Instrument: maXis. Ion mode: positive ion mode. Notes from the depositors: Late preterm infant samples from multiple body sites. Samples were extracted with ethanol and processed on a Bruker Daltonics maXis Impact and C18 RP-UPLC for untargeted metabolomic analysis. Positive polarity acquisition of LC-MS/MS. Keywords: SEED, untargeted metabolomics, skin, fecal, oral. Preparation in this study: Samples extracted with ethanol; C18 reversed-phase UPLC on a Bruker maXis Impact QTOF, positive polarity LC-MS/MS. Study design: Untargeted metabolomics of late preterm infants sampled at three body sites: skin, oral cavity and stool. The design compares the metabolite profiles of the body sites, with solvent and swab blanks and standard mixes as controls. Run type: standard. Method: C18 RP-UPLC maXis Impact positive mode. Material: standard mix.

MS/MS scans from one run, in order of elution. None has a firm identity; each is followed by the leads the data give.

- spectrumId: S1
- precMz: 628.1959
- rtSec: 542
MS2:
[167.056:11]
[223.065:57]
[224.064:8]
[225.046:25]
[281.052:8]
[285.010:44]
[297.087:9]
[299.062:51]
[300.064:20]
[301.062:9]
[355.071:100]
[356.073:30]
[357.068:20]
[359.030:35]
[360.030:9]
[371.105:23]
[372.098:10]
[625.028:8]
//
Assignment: Likely siloxane background ion.

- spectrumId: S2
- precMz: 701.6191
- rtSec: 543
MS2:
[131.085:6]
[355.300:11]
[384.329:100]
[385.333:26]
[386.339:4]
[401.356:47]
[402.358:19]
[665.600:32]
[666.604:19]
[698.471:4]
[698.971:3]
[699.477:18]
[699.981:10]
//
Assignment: Ion formula probably C44H81N2O4+. Likely class: Fatty Acyls.
Possible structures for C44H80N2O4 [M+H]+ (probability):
- CCCCCCC(O)CCCCCCCCCCC(=O)NCc1cccc(CNC(=O)CCCCCCCCCCC(O)CCCCCC)c1 28%
- CCCCCCC(O)CCCCCCCCCCC(=O)NCc1ccc(CNC(=O)CCCCCCCCCCC(O)CCCCCC)cc1 17%
- CCCCCCCC(O)CCCCCCCCCC(=O)NCc1cccc(CNC(=O)CCCCCCCCCC(O)CCCCCCC)c1 3%
- other 52%
Annotated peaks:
- 131.085 C10H11+
- 384.329 C26H42NO+
- 401.356 C26H45N2O+
- 665.600 C44H77N2O2+ loss of 2 H2O

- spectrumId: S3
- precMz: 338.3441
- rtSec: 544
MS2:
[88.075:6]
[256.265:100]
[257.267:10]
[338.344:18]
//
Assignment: [M+H]+ of C22H43NO; probably N-cyclohexylhexadecanamide, CCCCCCCCCCCCCCCC(=O)NC1CCCCC1 or a near isomer. Likely class: Fatty Acyls.
Possible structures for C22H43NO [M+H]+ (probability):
- N-cyclohexylhexadecanamide, CCCCCCCCCCCCCCCC(=O)NC1CCCCC1 75%
- other 25%
Annotated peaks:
- 88.075 C4H10NO+
- 256.265 C16H34NO+ loss of C6H10
- 338.344 C22H44NO+ (precursor)

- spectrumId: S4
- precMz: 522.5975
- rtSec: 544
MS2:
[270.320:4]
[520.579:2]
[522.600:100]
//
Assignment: Composition C36H76N+; not identified further. A better scan would help confirm this.

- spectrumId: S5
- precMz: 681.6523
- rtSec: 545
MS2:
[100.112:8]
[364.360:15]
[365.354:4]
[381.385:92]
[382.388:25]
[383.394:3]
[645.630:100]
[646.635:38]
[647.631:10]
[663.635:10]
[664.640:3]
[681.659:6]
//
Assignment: [M+H]+ of C42H84N2O4; a weak lead is CCCCCCC(O)CCCCCCCCCCC(=O)NCCCCCCNC(=O)CCCCCCCCCCC(O)CCCCCC or something close to it. Likely class: Fatty Acyls.
Possible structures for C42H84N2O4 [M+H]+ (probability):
- CCCCCCC(O)CCCCCCCCCCC(=O)NCCCCCCNC(=O)CCCCCCCCCCC(O)CCCCCC 51%
- CCCCCCCCC(O)CCCCCCCCC(=O)NCCCCCCNC(=O)CCCCCCCCC(O)CCCCCCCC 4%
- other 45%
Annotated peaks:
- 100.112 C6H14N+
- 364.360 C24H46NO+
- 381.385 C24H49N2O+
- 645.630 C42H81N2O2+ loss of 2 H2O
- 663.635 C42H83N2O3+ loss of H2O
- 681.659 C42H85N2O4+ (precursor)

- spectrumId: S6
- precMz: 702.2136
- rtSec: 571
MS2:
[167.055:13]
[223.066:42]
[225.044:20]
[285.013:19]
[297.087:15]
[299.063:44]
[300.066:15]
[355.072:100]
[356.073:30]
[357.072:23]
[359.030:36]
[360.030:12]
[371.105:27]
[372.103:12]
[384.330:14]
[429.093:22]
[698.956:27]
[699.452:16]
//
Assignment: Likely siloxane background ion.

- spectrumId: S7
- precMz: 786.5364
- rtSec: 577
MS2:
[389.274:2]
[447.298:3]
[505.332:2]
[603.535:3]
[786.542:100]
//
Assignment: Probably PC O-36:6, C44H78NO7P, as [M+Na]+. This ion alone may not settle the call.

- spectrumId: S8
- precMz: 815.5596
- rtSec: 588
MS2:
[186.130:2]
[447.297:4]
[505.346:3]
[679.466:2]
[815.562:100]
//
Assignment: Ion formula probably C46H81NaO8P+. This ion alone may not settle the call.

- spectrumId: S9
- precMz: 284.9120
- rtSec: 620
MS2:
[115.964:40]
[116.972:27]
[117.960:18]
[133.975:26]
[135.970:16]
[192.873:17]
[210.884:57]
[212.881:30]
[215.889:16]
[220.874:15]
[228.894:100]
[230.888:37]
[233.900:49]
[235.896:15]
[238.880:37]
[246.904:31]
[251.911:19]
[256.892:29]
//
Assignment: Likely inorganic or metal-containing ion.

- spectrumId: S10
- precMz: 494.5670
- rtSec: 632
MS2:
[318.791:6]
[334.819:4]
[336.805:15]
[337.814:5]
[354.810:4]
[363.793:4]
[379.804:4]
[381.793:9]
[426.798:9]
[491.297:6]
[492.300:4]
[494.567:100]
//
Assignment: Likely inorganic or metal-containing ion. A better scan would help confirm this.

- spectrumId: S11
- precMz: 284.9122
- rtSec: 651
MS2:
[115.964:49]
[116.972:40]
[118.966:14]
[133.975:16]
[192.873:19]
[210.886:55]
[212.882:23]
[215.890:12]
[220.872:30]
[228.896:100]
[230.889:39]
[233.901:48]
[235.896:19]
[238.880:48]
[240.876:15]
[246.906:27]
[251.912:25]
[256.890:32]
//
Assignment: Likely inorganic or metal-containing ion.

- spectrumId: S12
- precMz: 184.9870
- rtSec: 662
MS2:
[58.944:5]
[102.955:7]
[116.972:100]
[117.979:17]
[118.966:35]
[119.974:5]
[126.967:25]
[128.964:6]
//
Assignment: Likely inorganic or metal-containing ion.

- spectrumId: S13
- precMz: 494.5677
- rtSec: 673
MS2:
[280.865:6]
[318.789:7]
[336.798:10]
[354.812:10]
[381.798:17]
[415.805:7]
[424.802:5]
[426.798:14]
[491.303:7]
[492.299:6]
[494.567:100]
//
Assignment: Likely inorganic or metal-containing ion.

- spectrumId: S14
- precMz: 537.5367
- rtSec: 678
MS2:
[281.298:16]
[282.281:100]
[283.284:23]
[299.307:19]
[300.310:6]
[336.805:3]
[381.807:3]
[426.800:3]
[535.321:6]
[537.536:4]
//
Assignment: [M+H]+ of C34H68N2O2; a weak lead is N-[2-(hexadecanoylamino)ethyl]hexadecanamide, CCCCCCCCCCCCCCCC(=O)NCCNC(=O)CCCCCCCCCCCCCCC or something close to it. Likely class: Fatty Acyls.
Possible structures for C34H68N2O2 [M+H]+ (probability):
- N-[2-(hexadecanoylamino)ethyl]hexadecanamide, CCCCCCCCCCCCCCCC(=O)NCCNC(=O)CCCCCCCCCCCCCCC 66%
- other 34%
Annotated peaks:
- 281.298 C18H37N2+
- 282.281 C18H36NO+
- 299.307 C18H39N2O+
- 537.536 C34H69N2O2+ (precursor)

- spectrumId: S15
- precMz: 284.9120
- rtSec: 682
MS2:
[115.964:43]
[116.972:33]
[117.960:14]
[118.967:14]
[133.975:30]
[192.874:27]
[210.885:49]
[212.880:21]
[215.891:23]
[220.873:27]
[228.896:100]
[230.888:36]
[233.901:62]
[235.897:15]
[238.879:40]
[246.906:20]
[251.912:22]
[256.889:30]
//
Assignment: Likely inorganic or metal-containing ion.

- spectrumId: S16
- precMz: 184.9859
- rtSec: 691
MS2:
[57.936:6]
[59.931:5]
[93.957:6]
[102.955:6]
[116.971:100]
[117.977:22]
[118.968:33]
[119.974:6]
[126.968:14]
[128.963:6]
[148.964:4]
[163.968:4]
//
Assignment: Likely inorganic or metal-containing ion.

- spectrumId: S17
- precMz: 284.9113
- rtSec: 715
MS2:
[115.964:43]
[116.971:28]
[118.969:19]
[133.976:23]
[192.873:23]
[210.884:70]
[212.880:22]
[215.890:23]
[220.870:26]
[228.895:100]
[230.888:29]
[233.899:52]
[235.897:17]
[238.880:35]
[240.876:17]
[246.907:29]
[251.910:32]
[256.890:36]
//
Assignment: Likely inorganic or metal-containing ion.

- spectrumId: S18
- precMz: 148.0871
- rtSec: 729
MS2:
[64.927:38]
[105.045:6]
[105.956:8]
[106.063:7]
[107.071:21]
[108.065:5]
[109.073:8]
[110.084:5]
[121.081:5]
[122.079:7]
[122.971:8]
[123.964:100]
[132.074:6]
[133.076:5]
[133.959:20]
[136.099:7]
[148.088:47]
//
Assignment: Ion formula probably C8H10N3+. Possibly formed in the source. Some main peaks are unassigned, so the spectrum may be mixed.

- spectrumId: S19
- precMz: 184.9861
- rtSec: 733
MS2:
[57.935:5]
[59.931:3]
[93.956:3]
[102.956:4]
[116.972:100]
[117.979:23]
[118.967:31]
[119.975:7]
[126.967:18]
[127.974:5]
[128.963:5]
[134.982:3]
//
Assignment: Likely inorganic or metal-containing ion.

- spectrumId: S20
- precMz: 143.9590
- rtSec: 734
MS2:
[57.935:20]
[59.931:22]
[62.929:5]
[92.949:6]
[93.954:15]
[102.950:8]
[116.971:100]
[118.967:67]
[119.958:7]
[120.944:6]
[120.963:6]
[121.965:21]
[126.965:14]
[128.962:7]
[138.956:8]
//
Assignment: Likely inorganic or metal-containing ion.

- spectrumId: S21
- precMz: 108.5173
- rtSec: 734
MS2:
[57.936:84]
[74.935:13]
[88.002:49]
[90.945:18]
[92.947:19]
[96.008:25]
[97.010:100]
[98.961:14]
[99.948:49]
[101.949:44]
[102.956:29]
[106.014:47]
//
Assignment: Likely inorganic or metal-containing ion. A better scan would help confirm this.

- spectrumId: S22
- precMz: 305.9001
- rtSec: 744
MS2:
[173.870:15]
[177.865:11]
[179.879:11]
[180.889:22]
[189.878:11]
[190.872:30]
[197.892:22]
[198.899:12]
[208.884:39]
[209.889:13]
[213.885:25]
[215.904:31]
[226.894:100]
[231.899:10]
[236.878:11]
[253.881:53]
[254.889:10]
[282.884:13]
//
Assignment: Likely inorganic or metal-containing ion.

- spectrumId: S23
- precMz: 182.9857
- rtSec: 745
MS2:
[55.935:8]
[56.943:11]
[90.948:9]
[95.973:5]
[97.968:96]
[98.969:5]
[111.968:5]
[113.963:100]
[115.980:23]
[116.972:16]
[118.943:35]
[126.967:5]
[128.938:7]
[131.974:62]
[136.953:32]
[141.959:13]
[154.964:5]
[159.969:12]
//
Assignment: Likely inorganic or metal-containing ion.

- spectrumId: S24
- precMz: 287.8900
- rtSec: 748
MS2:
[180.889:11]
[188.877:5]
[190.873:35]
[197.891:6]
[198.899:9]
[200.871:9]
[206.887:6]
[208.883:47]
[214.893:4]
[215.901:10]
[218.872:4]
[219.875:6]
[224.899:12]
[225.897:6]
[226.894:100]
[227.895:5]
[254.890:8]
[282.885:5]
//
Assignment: Likely inorganic or metal-containing ion.

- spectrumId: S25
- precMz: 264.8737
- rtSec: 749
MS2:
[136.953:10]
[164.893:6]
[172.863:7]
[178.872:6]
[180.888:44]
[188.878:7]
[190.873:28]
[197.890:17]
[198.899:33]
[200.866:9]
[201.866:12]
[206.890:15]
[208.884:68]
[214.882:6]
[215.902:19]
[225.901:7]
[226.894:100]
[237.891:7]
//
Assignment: Likely inorganic or metal-containing ion.
